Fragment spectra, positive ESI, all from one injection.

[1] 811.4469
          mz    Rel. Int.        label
    793.4360          638 C42H65O14+ (H2O lost)
    329.2098          201  C21H29O3+
    311.1999          690  C21H27O2+
    293.1892          293   C21H25O+
    145.0859          174   C7H13O3+
    113.0600          201    C6H9O2+
    111.0442          999    C6H7O2+
     97.0651          464     C6H9O+
     95.0495          301     C6H7O+
     85.0288          970    C4H5O2+
What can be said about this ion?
Likely formula C42H66O15 ([M+H]+, ion C42H67O15+). Likely class: Steroids and steroid derivatives. Confidence 0.85. RT = 313 s

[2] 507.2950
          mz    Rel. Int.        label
    489.2837          999 C28H41O7+ (H2O lost)
    345.2058           95  C21H29O4+
    327.1947          106  C21H27O3+
    309.1833           69
    291.1732           45
    145.0858          212   C7H13O3+
    127.0757           45   C7H11O2+
    113.0598          366    C6H9O2+
     95.0494          104     C6H7O+
     69.0341          283     C4H5O+
Annotation?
Likely formula C28H42O8 ([M+H]+, ion C28H43O8+). Confidence 0.88. RT = 314 s.
Ranked candidates for C28H42O8 [M+H]+: 0.07 COC1CC(OC2CCC3(C)C(=CCC4C3C(=O)C3(O)OC(C)C5CCC4(O)C53C)C2)OC(C)C1O; 0.06 COC1CC(OC2CCC3(C)C(=CCC4(O)C3C(=O)C3OC(C)C5CCC4(O)C35C)C2)OC(C)C1O; 0.87 other

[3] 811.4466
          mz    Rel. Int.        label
    793.4352          677 C42H65O14+ (H2O lost)
    329.2106          216  C21H29O3+
    311.1999          689  C21H27O2+
    293.1895          305   C21H25O+
    145.0857          179   C7H13O3+
    113.0598          191    C6H9O2+
    111.0442          999    C6H7O2+
     97.0650          454     C6H9O+
     95.0494          304     C6H7O+
     85.0288          984    C4H5O2+
Annotation?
Likely formula C42H66O15 ([M+H]+, ion C42H67O15+). Likely class: Steroids and steroid derivatives. Confidence 0.85. RT = 315 s

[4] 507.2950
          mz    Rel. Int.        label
    489.2838          999 C28H41O7+ (H2O lost)
    345.2056           51  C21H29O4+
    327.1944           61  C21H27O3+
    309.1840           37
    291.1740           26
    145.0856          144   C7H13O3+
    127.0755           37
    113.0598          355    C6H9O2+
     95.0494           83     C6H7O+
     69.0341          225     C4H5O+
Which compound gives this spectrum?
Likely formula C28H42O8 ([M+H]+, ion C28H43O8+). Likely class: Steroids and steroid derivatives. Confidence 0.88. RT = 315 s.
Ranked candidates for C28H42O8 [M+H]+: 0.07 COC1CC(OC2CCC3(C)C(=CCC4C3C(=O)C3(O)OC(C)C5CCC4(O)C53C)C2)OC(C)C1O; 0.06 COC1CC(OC2CCC3(C)C(=CCC4(O)C3C(=O)C3OC(C)C5CCC4(O)C35C)C2)OC(C)C1O; 0.87 other

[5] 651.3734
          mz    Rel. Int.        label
    633.3623          999 C35H53O10+ (H2O lost)
    329.2108          111  C21H29O3+
    311.1998          377  C21H27O2+
    293.1887          140
    145.0858          245   C7H13O3+
    113.0599          250    C6H9O2+
     97.0652          186     C6H9O+
     95.0494          296     C6H7O+
     85.0289          364    C4H5O2+
     69.0340          259     C4H5O+
What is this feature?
Likely formula C35H54O11 ([M+H]+, ion C35H55O11+). Confidence 0.74. RT = 316 s

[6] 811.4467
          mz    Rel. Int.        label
    793.4349          793 C42H65O14+ (H2O lost)
    329.2110          229  C21H29O3+
    311.1998          940  C21H27O2+
    293.1894          357   C21H25O+
    145.0858          200   C7H13O3+
    129.0546          178    C6H9O3+
    111.0442          936    C6H7O2+
     97.0651          390     C6H9O+
     95.0495          250     C6H7O+
     85.0288          999    C4H5O2+
Which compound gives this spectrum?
Likely formula C42H66O15 ([M+H]+, ion C42H67O15+). Likely class: Steroids and steroid derivatives. Confidence 0.85. RT = 317 s

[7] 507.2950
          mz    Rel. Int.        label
    489.2838          999 C28H41O7+ (H2O lost)
    345.2045           49
    327.1948          102  C21H27O3+
    311.2003           32
    309.1846           41
    145.0856          131   C7H13O3+
    127.0751           31
    113.0598          346    C6H9O2+
     95.0494           83     C6H7O+
     69.0341          248     C4H5O+
What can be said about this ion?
Likely formula C28H42O8 ([M+H]+, ion C28H43O8+). Confidence 0.88. RT = 318 s.
Ranked candidates for C28H42O8 [M+H]+: 0.07 COC1CC(OC2CCC3(C)C(=CCC4C3C(=O)C3(O)OC(C)C5CCC4(O)C53C)C2)OC(C)C1O; 0.06 COC1CC(OC2CCC3(C)C(=CCC4(O)C3C(=O)C3OC(C)C5CCC4(O)C35C)C2)OC(C)C1O; 0.87 other

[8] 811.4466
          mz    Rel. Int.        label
    793.4346          818 C42H65O14+ (H2O lost)
    329.2101          211  C21H29O3+
    327.1949          713  C21H27O3+
    311.1998          902  C21H27O2+
    293.1895          328   C21H25O+
    145.0858          230   C7H13O3+
    111.0442          783    C6H7O2+
     97.0651          355     C6H9O+
     95.0495          241     C6H7O+
     85.0288          999    C4H5O2+
What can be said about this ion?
Likely formula C42H66O15 ([M+H]+, ion C42H67O15+). Confidence 0.86. RT = 318 s

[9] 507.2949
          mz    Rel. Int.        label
    489.2838          999 C28H41O7+ (H2O lost)
    345.2056           46  C21H29O4+
    327.1948          161  C21H27O3+
    309.1839           50
    291.1734           31
    145.0858          146   C7H13O3+
    127.0750           33
    113.0598          335    C6H9O2+
     95.0494           87     C6H7O+
     69.0341          262     C4H5O+
Best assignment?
Likely formula C28H42O8 ([M+H]+, ion C28H43O8+). Likely class: Steroids and steroid derivatives. Confidence 0.88. RT = 319 s.
Ranked candidates for C28H42O8 [M+H]+: 0.07 COC1CC(OC2CCC3(C)C(=CCC4C3C(=O)C3(O)OC(C)C5CCC4(O)C53C)C2)OC(C)C1O; 0.06 COC1CC(OC2CCC3(C)C(=CCC4(O)C3C(=O)C3OC(C)C5CCC4(O)C35C)C2)OC(C)C1O; 0.87 other

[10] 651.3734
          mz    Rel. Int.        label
    633.3624          999 C35H53O10+ (H2O lost)
    329.2091          128
    311.2000          620  C21H27O2+
    293.1893          219   C21H25O+
    145.0857          321   C7H13O3+
    113.0598          317    C6H9O2+
     97.0650          274     C6H9O+
     95.0494          208     C6H7O+
     85.0289          331    C4H5O2+
     69.0341          237     C4H5O+
What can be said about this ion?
Likely formula C35H54O11 ([M+H]+, ion C35H55O11+). Confidence 0.74. RT = 320 s

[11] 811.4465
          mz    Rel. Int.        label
    793.4351          628 C42H65O14+ (H2O lost)
    329.2106          162  C21H29O3+
    327.1948          999  C21H27O3+
    311.2000          671  C21H27O2+
    293.1894          262   C21H25O+
    113.0597          164    C6H9O2+
    111.0442          554    C6H7O2+
     97.0651          260     C6H9O+
     95.0494          192     C6H7O+
     85.0288          705    C4H5O2+
Which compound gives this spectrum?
Likely formula C42H66O15 ([M+H]+, ion C42H67O15+). Confidence 0.86. RT = 320 s

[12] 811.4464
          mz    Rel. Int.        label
    793.4351          999 C42H65O14+ (H2O lost)
    329.2099          207  C21H29O3+
    311.1999          991  C21H27O2+
    293.1895          346   C21H25O+
    145.0857          270   C7H13O3+
    111.0442          763    C6H7O2+
     99.0443          191    C5H7O2+
     97.0650          333     C6H9O+
     95.0494          239     C6H7O+
     85.0289          927    C4H5O2+
What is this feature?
Likely formula C42H66O15 ([M+H]+, ion C42H67O15+). Confidence 0.85. RT = 321 s

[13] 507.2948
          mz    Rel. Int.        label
    489.2838          999 C28H41O7+ (H2O lost)
    345.2046           39
    327.1955           52  C21H27O3+
    311.1991           30
    309.1843           44
    145.0856          152   C7H13O3+
    127.0753           39
    113.0598          343    C6H9O2+
     95.0495           69     C6H7O+
     69.0341          241     C4H5O+
Identity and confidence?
Likely formula C28H42O8 ([M+H]+, ion C28H43O8+). Confidence 0.88. RT = 322 s.
Ranked candidates for C28H42O8 [M+H]+: 0.07 COC1CC(OC2CCC3(C)C(=CCC4C3C(=O)C3(O)OC(C)C5CCC4(O)C53C)C2)OC(C)C1O; 0.06 COC1CC(OC2CCC3(C)C(=CCC4(O)C3C(=O)C3OC(C)C5CCC4(O)C35C)C2)OC(C)C1O; 0.87 other

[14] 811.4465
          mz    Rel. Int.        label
    793.4357          967 C42H65O14+ (H2O lost)
    311.1995          999  C21H27O2+
    293.1888          351   C21H25O+
    145.0858          355   C7H13O3+
    113.0599          259    C6H9O2+
    111.0442          786    C6H7O2+
     99.0443          237    C5H7O2+
     97.0651          352     C6H9O+
     95.0495          250     C6H7O+
     85.0288          977    C4H5O2+
Best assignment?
Likely formula C42H66O15 ([M+H]+, ion C42H67O15+). Confidence 0.85. RT = 322 s

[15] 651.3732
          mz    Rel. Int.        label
    633.3621          999 C35H53O10+ (H2O lost)
    329.2117          136  C21H29O3+
    311.1997          593  C21H27O2+
    293.1899          193   C21H25O+
    145.0857          208   C7H13O3+
    113.0597          154    C6H9O2+
     97.0651          275     C6H9O+
     95.0495          133     C6H7O+
     85.0288          265    C4H5O2+
     69.0341          128     C4H5O+
What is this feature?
Likely formula C35H54O11 ([M+H]+, ion C35H55O11+). Confidence 0.74. RT = 322 s

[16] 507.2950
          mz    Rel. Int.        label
    489.2840          999 C28H41O7+ (H2O lost)
    329.2116           70  C21H29O3+
    327.1950          360  C21H27O3+
    311.2001          105  C21H27O2+
    309.1865           65
    145.0856          131   C7H13O3+
    113.0599          333    C6H9O2+
     95.0495           86     C6H7O+
     85.0288          112    C4H5O2+
     69.0341          217     C4H5O+
Identity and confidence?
Likely formula C28H42O8 ([M+H]+, ion C28H43O8+). Confidence 0.88. RT = 323 s.
Ranked candidates for C28H42O8 [M+H]+: 0.07 COC1CC(OC2CCC3(C)C(=CCC4C3C(=O)C3(O)OC(C)C5CCC4(O)C53C)C2)OC(C)C1O; 0.06 COC1CC(OC2CCC3(C)C(=CCC4(O)C3C(=O)C3OC(C)C5CCC4(O)C35C)C2)OC(C)C1O; 0.87 other

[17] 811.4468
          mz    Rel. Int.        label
    793.4360          107 C42H65O14+ (H2O lost)
    327.1948          999  C21H27O3+
    311.1996          136  C21H27O2+
    309.1841          167  C21H25O2+
    291.1737           65   C21H23O+
    145.0858           62   C7H13O3+
    113.0598           63    C6H9O2+
    111.0442           82    C6H7O2+
     97.0651           69     C6H9O+
     85.0288          130    C4H5O2+
Best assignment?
Likely formula C42H66O15 ([M+H]+, ion C42H67O15+). Confidence 0.83. RT = 324 s

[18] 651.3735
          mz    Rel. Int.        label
    633.3622          999 C35H53O10+ (H2O lost)
    329.2118          120  C21H29O3+
    311.1996          481  C21H27O2+
    293.1897          186   C21H25O+
    145.0858          233   C7H13O3+
    113.0598          224    C6H9O2+
     97.0651          286     C6H9O+
     95.0495          117     C6H7O+
     85.0288          215    C4H5O2+
     69.0342          109     C4H5O+
What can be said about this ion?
Likely formula C35H54O11 ([M+H]+, ion C35H55O11+). Confidence 0.74. RT = 324 s

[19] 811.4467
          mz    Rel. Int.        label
    793.4361           95 C42H65O14+ (H2O lost)
    327.1949          999  C21H27O3+
    311.1998          115  C21H27O2+
    309.1842          165  C21H25O2+
    291.1743           61   C21H23O+
    145.0857           72   C7H13O3+
    113.0598           57    C6H9O2+
    111.0444           73    C6H7O2+
     97.0649           73     C6H9O+
     85.0288           98    C4H5O2+
What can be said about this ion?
Likely formula C42H66O15 ([M+H]+, ion C42H67O15+). Confidence 0.83. RT = 325 s

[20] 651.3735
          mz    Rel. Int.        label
    633.3616          999 C35H53O10+ (H2O lost)
    329.2095          204
    311.1998          545  C21H27O2+
    293.1898          146   C21H25O+
    145.0858          219   C7H13O3+
    113.0596          184    C6H9O2+
     97.0652          336     C6H9O+
     95.0495          129     C6H7O+
     85.0289          194    C4H5O2+
     69.0342          131     C4H5O+
Identity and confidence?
Likely formula C35H54O11 ([M+H]+, ion C35H55O11+). Confidence 0.74. RT = 325 s

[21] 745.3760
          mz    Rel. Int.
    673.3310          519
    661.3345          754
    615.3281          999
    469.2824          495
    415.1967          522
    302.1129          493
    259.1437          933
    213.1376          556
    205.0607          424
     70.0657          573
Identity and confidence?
Low-mass fragments fit 70.0657 C4H8N+. Often a marker: 70.0657 (proline immonium); isomers are possible. Formula: undetermined. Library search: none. RT = 326 s

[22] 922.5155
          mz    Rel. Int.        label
    922.5208          150 C48H76NO16+ (precursor)
    618.3620          159
    609.3690           31
    600.3508           47
    515.9661           34
    458.2888           45 C27H40NO5+
    456.2737          999 C27H38NO5+
    438.2634          489 C27H36NO4+
    394.2745          236 C26H36NO2+
    300.1935           38
What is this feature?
Best ion formula, uncertain: C48H76NO16+. This ion alone may not settle the call. Confidence 0.71. RT = 326 s

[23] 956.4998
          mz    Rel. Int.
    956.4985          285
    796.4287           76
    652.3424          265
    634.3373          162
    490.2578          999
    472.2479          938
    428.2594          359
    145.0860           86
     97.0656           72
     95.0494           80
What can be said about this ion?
Low-mass fragments fit 97.0656 C6H9O+, 95.0494 C6H7O+. Formula: undetermined. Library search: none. RT = 328 s

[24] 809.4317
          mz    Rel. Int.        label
    791.4191           52 C42H63O14+ (H2O lost)
    343.1897          781  C21H27O4+
    325.1792          999  C21H25O3+
    307.1680          179  C21H23O2+
    295.1686           39
    283.1688           51  C19H23O2+
    265.1585          225   C19H21O+
    113.0599           49    C6H9O2+
     95.0494           56     C6H7O+
     85.0289           53    C4H5O2+
Which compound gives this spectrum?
Likely formula C42H64O15 ([M+H]+, ion C42H65O15+). Likely class: Steroids and steroid derivatives. Confidence 0.74. RT = 329 s

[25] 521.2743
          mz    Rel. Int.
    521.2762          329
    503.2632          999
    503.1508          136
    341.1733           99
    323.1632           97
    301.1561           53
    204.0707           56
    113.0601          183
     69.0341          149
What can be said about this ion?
Losses from the precursor: H2O to 503.2632. Low-mass fragments fit 113.0601 C6H9O2+, 69.0341 C4H5O+. Formula: undetermined. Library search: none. RT = 330 s

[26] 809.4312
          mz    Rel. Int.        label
    791.4328           52
    343.1896          689  C21H27O4+
    325.1790          999  C21H25O3+
    307.1686          188  C21H23O2+
    295.1677           42
    265.1580          174   C19H21O+
    145.0858           48   C7H13O3+
    113.0596           52    C6H9O2+
     95.0494           40
     85.0288           40
What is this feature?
Likely formula C42H64O15 ([M+H]+, ion C42H65O15+). Likely class: Steroids and steroid derivatives. Confidence 0.74. RT = 330 s

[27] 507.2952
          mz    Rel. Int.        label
    489.2833          999 C28H41O7+ (H2O lost)
    489.1778          241
    353.1580           46
    345.2039           66
    311.2002           69  C21H27O2+
    145.0857          160   C7H13O3+
    127.0754           46   C7H11O2+
    113.0597          265    C6H9O2+
     95.0495           67     C6H7O+
     69.0340          207     C4H5O+
Annotation?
Likely formula C28H42O8 ([M+H]+, ion C28H43O8+). Confidence 0.85. RT = 331 s.
Ranked candidates for C28H42O8 [M+H]+: 0.07 COC1CC(OC2CCC3(C)C(=CCC4C3C(=O)C3(O)OC(C)C5CCC4(O)C53C)C2)OC(C)C1O; 0.06 COC1CC(OC2CCC3(C)C(=CCC4(O)C3C(=O)C3OC(C)C5CCC4(O)C35C)C2)OC(C)C1O; 0.87 other

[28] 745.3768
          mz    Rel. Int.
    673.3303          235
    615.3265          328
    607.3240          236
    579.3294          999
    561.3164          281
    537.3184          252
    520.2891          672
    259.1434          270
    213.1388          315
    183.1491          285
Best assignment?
Formula: undetermined. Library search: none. RT = 332 s

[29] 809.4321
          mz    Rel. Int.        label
    791.4189           51 C42H63O14+ (H2O lost)
    343.1896          665  C21H27O4+
    325.1791          999  C21H25O3+
    307.1682          190  C21H23O2+
    283.1700           44  C19H23O2+
    265.1575          196
    263.1435           35
    113.0599           57    C6H9O2+
     97.0651           49     C6H9O+
     95.0496           34
Best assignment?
Likely formula C42H64O15 ([M+H]+, ion C42H65O15+). Confidence 0.74. RT = 334 s

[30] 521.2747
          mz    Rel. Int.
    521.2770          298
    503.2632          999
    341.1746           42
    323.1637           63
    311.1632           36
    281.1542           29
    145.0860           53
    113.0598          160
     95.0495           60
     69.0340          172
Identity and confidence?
Losses from the precursor: H2O to 503.2632. Tentative formulas, best first: C28H41O9+, score 0.86. If right, neutral C28H40O9, [M+H]+. Under C28H41O9+: assigned ions: 503.2632 C28H39O8+, 341.1746 C21H25O4+, 145.0860 C7H13O3+, 113.0598 C6H9O2+, 95.0495 C6H7O+, 69.0340 C4H5O+. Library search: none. RT = 334 s

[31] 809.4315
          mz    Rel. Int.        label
    791.4184           45 C42H63O14+ (H2O lost)
    343.1898          756  C21H27O4+
    325.1792          999  C21H25O3+
    307.1685          176  C21H23O2+
    295.1682           37
    283.1678           54
    265.1584          182   C19H21O+
    145.0859           41   C7H13O3+
    113.0599           52    C6H9O2+
     97.0649           43     C6H9O+
Identity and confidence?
Likely formula C42H64O15 ([M+H]+, ion C42H65O15+). Confidence 0.74. RT = 335 s

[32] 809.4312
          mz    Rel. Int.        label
    791.4197          201 C42H63O14+ (H2O lost)
    343.1898          668  C21H27O4+
    325.1791          999  C21H25O3+
    307.1684          197  C21H23O2+
    265.1583          270   C19H21O+
    145.0857          172   C7H13O3+
    113.0598          190    C6H9O2+
     95.0494          215     C6H7O+
     85.0289          167    C4H5O2+
     69.0341          157     C4H5O+
What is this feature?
Likely formula C42H64O15 ([M+H]+, ion C42H65O15+). Likely class: Steroids and steroid derivatives. Confidence 0.74. RT = 336 s

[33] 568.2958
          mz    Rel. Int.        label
    285.2052          197  C16H29O4+
    267.1951          447  C16H27O3+
    267.1683           34
    249.1844          999  C16H25O2+
    231.1744           53   C16H23O+
    207.1747           35
    127.0388           70    C6H7O3+
    121.1015           28
    105.0185           51    C3H5O4+
     85.0287           89    C4H5O2+
What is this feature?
Likely formula C25H42O13 ([M+NH4]+, ion C25H46NO13+). Confidence 0.87. RT = 337 s

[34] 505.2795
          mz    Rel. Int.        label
    505.2777          113 C28H41O8+ (precursor)
    487.2684          999 C28H39O7+ (H2O lost)
    343.1911           83  C21H27O4+
    325.1792          240  C21H25O3+
    307.1669           91
    265.1579          117   C19H21O+
    237.1631           66    C18H21+
    113.0598          329    C6H9O2+
     95.0495           49     C6H7O+
     69.0341          195     C4H5O+
Identity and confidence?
Likely formula C28H40O8 ([M+H]+, ion C28H41O8+). Confidence 0.71. RT = 337 s

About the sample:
Species: Stapelia
Acquired on: Orbitrap Fusion
Setting: botanical garden, adult live plants
Material: flower
Dataset: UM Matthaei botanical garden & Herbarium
